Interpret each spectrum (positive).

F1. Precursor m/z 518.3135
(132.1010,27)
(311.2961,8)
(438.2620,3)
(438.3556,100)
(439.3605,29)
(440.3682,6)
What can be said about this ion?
Precursor loses SO3 to 438.3556. Peaks explained: 438.3556 C24H49NNaO4+, 132.1010 C6H14NO2+. Likely formula C24H49NO7S ([M+Na]+, ion C24H49NNaO7S+). Observed at 7.5 min.
Chance of each structure for C24H49NO7S [M+Na]+: CCCCCCCCCCCCCCCCCC(=O)OCCN(CCO)CCOS(=O)(=O)O (in silico) 0.21 | something else 0.79

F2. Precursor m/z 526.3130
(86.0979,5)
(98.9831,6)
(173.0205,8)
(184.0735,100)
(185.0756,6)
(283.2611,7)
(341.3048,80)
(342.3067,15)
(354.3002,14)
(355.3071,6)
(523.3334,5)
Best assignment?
Main product ions: 341.3048 C21H41O3+, 184.0735 C5H15NO4P+. Tentatively the lipid LPS 18:0 (C24H48NO9P, [M+H]+). Observed at 6.9 min.

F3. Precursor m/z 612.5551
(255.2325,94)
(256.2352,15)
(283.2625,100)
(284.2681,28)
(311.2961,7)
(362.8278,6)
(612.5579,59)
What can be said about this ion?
Formula candidates: C37H74NO5+ (score 0.62, explains 66%). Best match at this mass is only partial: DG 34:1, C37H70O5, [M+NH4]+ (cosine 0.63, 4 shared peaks). Observed at 9.0 min.

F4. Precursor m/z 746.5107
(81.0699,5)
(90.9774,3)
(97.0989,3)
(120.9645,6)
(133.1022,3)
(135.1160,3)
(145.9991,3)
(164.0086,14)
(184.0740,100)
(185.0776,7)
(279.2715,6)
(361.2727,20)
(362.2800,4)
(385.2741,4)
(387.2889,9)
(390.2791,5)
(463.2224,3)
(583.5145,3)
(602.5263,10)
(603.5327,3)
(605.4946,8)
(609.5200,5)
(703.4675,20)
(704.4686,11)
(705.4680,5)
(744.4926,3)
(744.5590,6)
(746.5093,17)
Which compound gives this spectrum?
Peaks explained: 703.4675 C39H69NaO7P+, 164.0086 C2H8NNaO4P+. Tentative composition C41H74NNaO7P+. Observed at 9.0 min.

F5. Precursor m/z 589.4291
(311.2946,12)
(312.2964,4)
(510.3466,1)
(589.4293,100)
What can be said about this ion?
Tentative composition C32H61O9+. This scan alone may not settle the call. Observed at 7.8 min.
Chance of each structure for C32H62O10 [M+H-H2O]+: polysorbate 60, CCCCCCCCCCCCCCCCCC(=O)OCCOCC(OCCO)C1OCC(OCCO)C1OCCO 0.18 | something else 0.82

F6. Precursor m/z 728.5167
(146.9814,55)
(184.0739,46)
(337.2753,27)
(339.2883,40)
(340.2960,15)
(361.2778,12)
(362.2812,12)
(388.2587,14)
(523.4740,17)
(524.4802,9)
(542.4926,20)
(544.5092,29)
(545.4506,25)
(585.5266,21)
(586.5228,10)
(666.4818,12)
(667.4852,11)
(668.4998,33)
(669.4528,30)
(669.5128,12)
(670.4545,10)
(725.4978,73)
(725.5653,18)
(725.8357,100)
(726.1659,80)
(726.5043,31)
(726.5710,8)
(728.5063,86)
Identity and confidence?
Tentative composition C38H76NNaO8P+. Class: Glycerophospholipids. This scan alone may not settle the call. Observed at 9.3 min.

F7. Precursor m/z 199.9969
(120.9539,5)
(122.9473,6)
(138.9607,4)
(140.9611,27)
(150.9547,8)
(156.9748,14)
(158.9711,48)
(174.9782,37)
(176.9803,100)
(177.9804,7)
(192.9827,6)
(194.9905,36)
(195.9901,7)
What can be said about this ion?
Likely inorganic or metal-containing ion. Observed at 5.9 min.

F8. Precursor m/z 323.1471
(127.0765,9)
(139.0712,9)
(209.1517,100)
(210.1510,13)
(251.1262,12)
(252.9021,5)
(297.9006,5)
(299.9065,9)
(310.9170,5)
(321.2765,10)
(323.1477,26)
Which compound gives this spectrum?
Tentative composition C15H24NaO6+. This scan alone may not settle the call. Observed at 5.4 min.

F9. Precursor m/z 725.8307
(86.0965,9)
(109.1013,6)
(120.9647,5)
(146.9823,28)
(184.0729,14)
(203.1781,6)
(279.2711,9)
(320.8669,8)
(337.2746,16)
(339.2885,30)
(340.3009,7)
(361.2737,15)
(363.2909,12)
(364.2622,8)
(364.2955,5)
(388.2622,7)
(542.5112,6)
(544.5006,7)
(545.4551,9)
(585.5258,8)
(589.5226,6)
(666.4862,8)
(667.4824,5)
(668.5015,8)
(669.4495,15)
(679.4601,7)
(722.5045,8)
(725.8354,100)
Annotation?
Unknown. Observed at 9.5 min.

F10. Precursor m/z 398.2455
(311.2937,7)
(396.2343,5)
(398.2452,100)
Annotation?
Composition C26H33NNaO+; not identified further. Another ion of the same compound would help confirm this. Observed at 7.5 min.

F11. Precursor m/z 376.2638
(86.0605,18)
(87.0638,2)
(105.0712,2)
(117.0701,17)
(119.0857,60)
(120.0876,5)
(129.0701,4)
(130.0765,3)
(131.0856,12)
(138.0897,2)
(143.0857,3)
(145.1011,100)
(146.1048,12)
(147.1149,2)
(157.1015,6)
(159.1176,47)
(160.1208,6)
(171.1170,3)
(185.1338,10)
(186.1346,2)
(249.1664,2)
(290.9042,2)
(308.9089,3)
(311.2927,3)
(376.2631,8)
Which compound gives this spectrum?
Peaks explained: 159.1176 C12H15+, 145.1011 C11H13+, 119.0857 C9H11+, 86.0605 C4H8NO+. Tentative composition C26H34NO+. Observed at 7.5 min.

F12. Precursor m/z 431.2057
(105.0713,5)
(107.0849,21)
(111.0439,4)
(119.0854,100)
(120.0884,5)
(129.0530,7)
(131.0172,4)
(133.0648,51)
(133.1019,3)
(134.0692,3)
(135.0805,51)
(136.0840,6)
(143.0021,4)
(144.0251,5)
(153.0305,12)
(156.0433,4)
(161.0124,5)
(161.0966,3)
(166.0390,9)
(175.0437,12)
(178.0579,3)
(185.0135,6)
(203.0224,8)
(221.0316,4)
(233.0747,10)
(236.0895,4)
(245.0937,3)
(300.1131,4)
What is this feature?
Likely formula C24H30O7 ([M+H]+, ion C24H31O7+). Observed at 5.7 min.

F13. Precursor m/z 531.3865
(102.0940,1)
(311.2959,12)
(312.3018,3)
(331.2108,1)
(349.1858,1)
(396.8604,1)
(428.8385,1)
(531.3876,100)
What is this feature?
Tentative composition C27H56NaO8+. Class: Organooxygen compounds. Another ion of the same compound would help confirm this. Observed at 7.6 min.

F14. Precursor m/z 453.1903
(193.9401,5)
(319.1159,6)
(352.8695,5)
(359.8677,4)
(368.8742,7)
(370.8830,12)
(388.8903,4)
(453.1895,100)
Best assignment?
Tentative composition C24H30NaO7+. This scan alone may not settle the call. Observed at 5.6 min.

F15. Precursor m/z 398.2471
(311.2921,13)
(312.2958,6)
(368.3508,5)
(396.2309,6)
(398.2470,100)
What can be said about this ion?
Composition C26H33NNaO+; not identified further. Another ion of the same compound would help confirm this. Observed at 7.4 min.

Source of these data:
Organism: Mus musculus
Mass spectrometer: impact
Study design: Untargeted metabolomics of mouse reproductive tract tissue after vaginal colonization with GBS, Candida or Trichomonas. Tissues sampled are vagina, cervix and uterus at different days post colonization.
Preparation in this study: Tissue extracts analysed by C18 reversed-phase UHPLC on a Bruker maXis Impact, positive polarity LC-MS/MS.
Material: vagina
Treatment: Trichomonas colonization
Method: C18 RP-UHPLC positive maXis Impact
